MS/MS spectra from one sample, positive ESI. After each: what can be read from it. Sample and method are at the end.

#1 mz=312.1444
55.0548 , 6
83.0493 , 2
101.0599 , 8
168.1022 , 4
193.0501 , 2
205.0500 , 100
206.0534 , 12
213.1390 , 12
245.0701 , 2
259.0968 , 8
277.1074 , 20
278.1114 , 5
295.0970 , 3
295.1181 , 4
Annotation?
Likely formula C15H18O6 ([M+NH4]+, ion C15H22NO6+). Much of the strong signal is not assigned to this ion. Elutes at 3.0 min.

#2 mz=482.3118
81.0701 , 33 (C6H9+)
93.0702 , 30 (C7H9+)
95.0858 , 27 (C7H11+)
99.0444 , 25 (C5H7O2+)
107.0858 , 34 (C8H11+)
119.0861 , 24 (C9H11+)
120.0814 , 27 (C8H10N+)
121.1017 , 25 (C9H13+)
133.1015 , 34 (C10H13+)
147.1174 , 26 (C11H15+)
161.0963 , 51 (C11H13O+)
167.0705 , 100 (C9H11O3+)
175.1125 , 29 (C12H15O+)
177.0917 , 26 (C11H13O2+)
179.1068 , 58 (C11H15O2+)
223.1329 , 58 (C13H19O3+)
245.1170 , 32 (C15H17O3+)
249.1645 , 44 (C19H21+)
269.1177 , 39
287.1282 , 58
291.1749 , 30
309.1859 , 25
329.1745 , 54
347.1859 , 73
348.1884 , 32
393.2432 , 41 (C26H33O3+ loss of H11NO4)
411.2526 , 47 (C26H35O4+ loss of H9NO3)
429.2650 , 25 (C26H37O5+ loss of 2 H2O + NH3)
Annotation?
Ion formula probably C26H44NO7+. This ion alone may not settle the call. Estimated probability 0.61. Elutes at 3.3 min.

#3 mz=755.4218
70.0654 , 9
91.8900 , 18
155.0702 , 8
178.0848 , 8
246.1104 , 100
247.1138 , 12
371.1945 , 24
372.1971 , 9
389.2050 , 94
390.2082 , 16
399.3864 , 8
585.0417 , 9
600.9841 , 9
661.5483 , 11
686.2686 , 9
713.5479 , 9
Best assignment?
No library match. No formula scored well. By mass alone: 155.0702 C8H11O3+, 70.0654 C4H8N+. Elutes at 3.4 min.

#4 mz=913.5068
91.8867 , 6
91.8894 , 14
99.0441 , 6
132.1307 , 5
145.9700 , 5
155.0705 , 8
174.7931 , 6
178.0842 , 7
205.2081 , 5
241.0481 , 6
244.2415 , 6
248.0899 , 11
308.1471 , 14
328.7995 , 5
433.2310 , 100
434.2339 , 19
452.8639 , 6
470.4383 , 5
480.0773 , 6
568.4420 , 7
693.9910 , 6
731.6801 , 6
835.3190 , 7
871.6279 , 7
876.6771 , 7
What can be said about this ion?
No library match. No formula scored well. By mass alone: 155.0705 C8H11O3+, 99.0441 C5H7O2+. Elutes at 3.5 min.

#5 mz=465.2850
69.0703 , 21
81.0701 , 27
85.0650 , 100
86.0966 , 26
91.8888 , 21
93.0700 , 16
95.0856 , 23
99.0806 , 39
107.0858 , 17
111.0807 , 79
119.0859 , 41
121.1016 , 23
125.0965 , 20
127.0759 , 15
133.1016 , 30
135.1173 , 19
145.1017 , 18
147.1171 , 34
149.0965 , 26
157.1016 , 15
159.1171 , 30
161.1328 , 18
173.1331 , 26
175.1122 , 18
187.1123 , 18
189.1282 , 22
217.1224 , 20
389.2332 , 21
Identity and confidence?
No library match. No formula scored well. By mass alone: 173.1331 C13H17+, 161.1328 C12H17+, 159.1171 C12H15+, 157.1016 C12H13+, 149.0965 C10H13O+, 147.1171 C11H15+, 145.1017 C11H13+, 135.1173 C10H15+, 133.1016 C10H13+, 127.0759 C7H11O2+, 125.0965 C8H13O+, 121.1016 C9H13+, 119.0859 C9H11+, 111.0807 C7H11O+, 107.0858 C8H11+, 99.0806 C6H11O+, 95.0856 C7H11+, 93.0700 C7H9+, 86.0966 C5H12N+, 85.0650 C5H9O+, 81.0701 C6H9+, 69.0703 C5H9+. Elutes at 3.5 min.

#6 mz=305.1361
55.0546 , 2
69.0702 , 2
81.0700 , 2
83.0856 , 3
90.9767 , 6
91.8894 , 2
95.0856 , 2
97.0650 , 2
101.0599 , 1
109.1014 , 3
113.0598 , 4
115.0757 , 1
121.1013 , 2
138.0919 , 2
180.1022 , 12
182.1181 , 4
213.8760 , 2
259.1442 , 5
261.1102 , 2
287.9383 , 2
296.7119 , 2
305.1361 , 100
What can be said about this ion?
Ion formula probably C15H22NaO5+. This ion alone may not settle the call. Elutes at 3.6 min.

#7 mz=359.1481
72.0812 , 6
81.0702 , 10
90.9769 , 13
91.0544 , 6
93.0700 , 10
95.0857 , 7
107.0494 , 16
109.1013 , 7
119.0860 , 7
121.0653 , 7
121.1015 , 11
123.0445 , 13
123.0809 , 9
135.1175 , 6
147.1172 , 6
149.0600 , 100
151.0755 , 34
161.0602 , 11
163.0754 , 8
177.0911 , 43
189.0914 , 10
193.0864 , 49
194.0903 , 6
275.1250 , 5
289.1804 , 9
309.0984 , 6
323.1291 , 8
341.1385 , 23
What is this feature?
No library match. Formula candidates: C20H23O6+ (92% of fragment height); C19H20N4NaO2+ (88% of fragment height). Assuming C20H23O6+: fragments: 341.1385 C20H21O5+, 323.1291 C20H19O4+, 193.0864 C11H13O3+, 189.0914 C12H13O2+, 177.0911 C11H13O2+, 163.0754 C10H11O2+, 161.0602 C10H9O2+, 151.0755 C9H11O2+, 149.0600 C9H9O2+, 147.1172 C11H15+, 135.1175 C10H15+, 123.0809 C8H11O+, 123.0445 C7H7O2+, 121.1015 C9H13+, 121.0653 C8H9O+, 119.0860 C9H11+, 109.1013 C8H13+, 107.0494 C7H7O+, 95.0857 C7H11+, 93.0700 C7H9+, 91.0544 C7H7+, 81.0702 C6H9+. Losses from the precursor: H2O to 341.1385. Elutes at 3.9 min.

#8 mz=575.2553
79.0545 , 8
91.8884 , 5
108.0444 , 7 (C6H6NO+)
157.8083 , 5
201.1660 , 6 (C12H22FO+)
225.1222 , 6
238.1029 , 10 (C16H13FN+)
239.0720 , 6 (C12H12FO4+)
249.0955 , 5
250.1029 , 78 (C17H13FN+)
251.1063 , 10
256.8391 , 6
261.7318 , 6
276.1182 , 24 (C19H15FN+)
277.1231 , 7
292.1503 , 40 (C20H19FN+)
293.1531 , 11
330.0667 , 5
362.1559 , 15 (C23H21FNO2+)
380.1654 , 10
381.1690 , 8
389.9725 , 6
393.4423 , 6
403.6942 , 7
422.2136 , 12 (C26H29FNO3+)
440.2231 , 100
441.2272 , 37
466.2000 , 11
Which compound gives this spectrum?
[M+H]+ of C33H35FN2O6; best candidate, uncertain: para-Hydroxyatorvastatin, CC(C)c1c(C(=O)Nc2ccc(O)cc2)c(-c2ccccc2)c(-c2ccc(F)cc2)n1CCC(O)CC(O)CC(=O)O. Estimated probability 0.56. Elutes at 4.1 min.
Candidates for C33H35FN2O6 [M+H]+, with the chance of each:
- para-Hydroxyatorvastatin, CC(C)c1c(C(=O)Nc2ccc(O)cc2)c(-c2ccccc2)c(-c2ccc(F)cc2)n1CCC(O)CC(O)CC(=O)O: 0.56
- ortho-Hydroxyatorvastatin, CC(C)c1c(C(=O)Nc2ccccc2O)c(-c2ccccc2)c(-c2ccc(F)cc2)n1CCC(O)CC(O)CC(=O)O: 0.12
- not listed: 0.32

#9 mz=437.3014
67.0547 , 21 (C5H7+)
70.0655 , 100 (C4H8N+)
79.0544 , 12 (C6H7+)
81.0701 , 32 (C6H9+)
95.0856 , 30 (C7H11+)
97.0649 , 13 (C6H9O+)
107.0856 , 12 (C8H11+)
109.1015 , 19 (C8H13+)
112.0759 , 61 (C6H10NO+)
115.0870 , 37 (C5H11N2O+)
121.1014 , 21 (C9H13+)
123.0243 , 34
128.1074 , 52 (C7H14NO+)
129.1026 , 32 (C6H13N2O+)
131.0859 , 15 (C10H11+)
145.1017 , 13 (C11H13+)
145.1340 , 49 (C7H17N2O+)
159.1172 , 11 (C12H15+)
171.1128 , 33 (C8H15N2O2+)
175.0757 , 17 (C11H11O2+)
229.1949 , 16 (C17H25+)
257.1905 , 32 (C18H25O+)
401.2804 , 52 (C24H37N2O3+ loss of 2 H2O)
401.3162 , 23
402.2838 , 17
419.2930 , 45
419.3262 , 70
420.3301 , 14
Identity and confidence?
Ion formula probably C24H41N2O5+. Estimated probability 0.77. Elutes at 4.4 min.

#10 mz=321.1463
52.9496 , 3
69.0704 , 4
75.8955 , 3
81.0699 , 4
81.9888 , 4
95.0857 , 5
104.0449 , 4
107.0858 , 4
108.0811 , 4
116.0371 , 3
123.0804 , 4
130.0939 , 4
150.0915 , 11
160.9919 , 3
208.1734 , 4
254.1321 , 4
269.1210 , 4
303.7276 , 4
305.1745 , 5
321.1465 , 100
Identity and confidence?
Composition C19H22NaO3+; not identified further. This ion alone may not settle the call. Elutes at 4.4 min.

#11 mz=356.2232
81.0701 , 2
90.9767 , 5
91.8877 , 1
94.0390 , 1
95.0856 , 2
107.0857 , 2
109.1014 , 2
120.0422 , 1
121.1014 , 2
122.0578 , 1
123.0657 , 2
133.1018 , 1
135.1173 , 2
138.0530 , 1
147.1172 , 1
149.1326 , 1
161.1326 , 1
166.0838 , 1
215.1796 , 2
220.9346 , 4
222.1830 , 2 (C12H25NNaO+)
248.1985 , 2 (C14H27NNaO+)
288.9222 , 1
292.2249 , 48 (C16H31NNaO2+ loss of CH4OS)
293.2281 , 9
294.2305 , 1
341.1997 , 2
356.2232 , 100 (C17H35NNaO3S+ (precursor))
Annotation?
Likely formula C17H35NO3S ([M+Na]+, ion C17H35NNaO3S+). Estimated probability 0.75. Elutes at 4.5 min.

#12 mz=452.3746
81.0700 , 14 (C6H9+)
83.0856 , 8 (C6H11+)
89.0597 , 20
91.8876 , 8
95.0856 , 13 (C7H11+)
107.0857 , 13 (C8H11+)
109.1014 , 15 (C8H13+)
119.0859 , 7 (C9H11+)
121.1015 , 14 (C9H13+)
123.1166 , 8 (C9H15+)
133.0865 , 11
145.1017 , 6 (C11H13+)
147.1170 , 11 (C11H15+)
159.1169 , 8 (C12H15+)
199.1490 , 10 (C15H19+)
201.1641 , 11 (C15H21+)
205.1589 , 9 (C14H21O+)
215.1799 , 8 (C16H23+)
239.1497 , 12
241.1952 , 8 (C18H25+)
255.2109 , 7
381.3158 , 18 (C27H41O+ loss of H9NO3)
399.3257 , 23 (C27H43O2+ loss of 2 H2O + NH3)
410.1024 , 9
411.0871 , 40
413.2666 , 100
417.3364 , 20 (C27H45O3+ loss of H2O + NH3)
418.3412 , 8
What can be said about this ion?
Ion formula probably C27H50NO4+. Estimated probability 0.61. Elutes at 4.8 min.

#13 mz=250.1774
55.9724 , 5
59.0497 , 17 (C3H7O+)
67.0546 , 8 (C5H7+)
73.0285 , 6 (C3H5O2+)
80.9479 , 9
81.0700 , 12 (C6H9+)
83.0494 , 6 (C5H7O+)
105.9804 , 6
107.0858 , 8 (C8H11+)
109.0651 , 7 (C7H9O+)
109.1014 , 10 (C8H13+)
120.0828 , 6
121.1017 , 6 (C9H13+)
135.0808 , 13 (C9H11O+)
137.0603 , 7
160.8306 , 7
204.1019 , 6
245.9487 , 6
250.1779 , 100 (C13H25NNaO2+ (precursor))
Which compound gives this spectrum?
Ion formula probably C13H25NNaO2+. This ion alone may not settle the call. Estimated probability 0.60. Elutes at 4.8 min.

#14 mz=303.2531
57.0341 , 5 (C3H5O+)
57.0704 , 35 (C4H9+)
67.0545 , 13 (C5H7+)
69.0703 , 17 (C5H9+)
71.0858 , 29 (C5H11+)
75.9453 , 5
79.0767 , 4
80.9481 , 7
81.0701 , 21 (C6H9+)
83.0857 , 10 (C6H11+)
85.0648 , 7 (C5H9O+)
85.1013 , 14 (C6H13+)
90.9767 , 100
91.0541 , 8 (C7H7+)
92.9964 , 5
95.0856 , 39 (C7H11+)
97.1013 , 12 (C7H13+)
99.0809 , 7 (C6H11O+)
107.0857 , 7 (C8H11+)
109.1014 , 21 (C8H13+)
111.1171 , 11 (C8H15+)
121.1014 , 6 (C9H13+)
123.1171 , 12 (C9H15+)
211.2060 , 15 (C14H27O+ loss of C3H8O3)
262.1263 , 6
277.7622 , 6
285.2425 , 34 (C17H33O3+ loss of H2O)
286.2459 , 6
Best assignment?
Composition C17H35O4+; not identified further. Class: Glycerolipids. Estimated probability 1.00. Elutes at 5.3 min.

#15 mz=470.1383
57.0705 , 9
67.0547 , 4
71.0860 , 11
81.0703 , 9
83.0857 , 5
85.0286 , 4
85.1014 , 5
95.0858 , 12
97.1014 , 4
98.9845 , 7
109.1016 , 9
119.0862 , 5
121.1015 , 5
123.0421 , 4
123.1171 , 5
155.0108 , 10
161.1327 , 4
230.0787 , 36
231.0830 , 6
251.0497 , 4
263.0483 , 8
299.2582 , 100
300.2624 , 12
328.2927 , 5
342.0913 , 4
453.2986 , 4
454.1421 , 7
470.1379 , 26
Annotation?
Ion formula probably C26H22FNNaO5+. This ion alone may not settle the call. Much of the strong signal is not assigned to this ion. Elutes at 5.4 min.
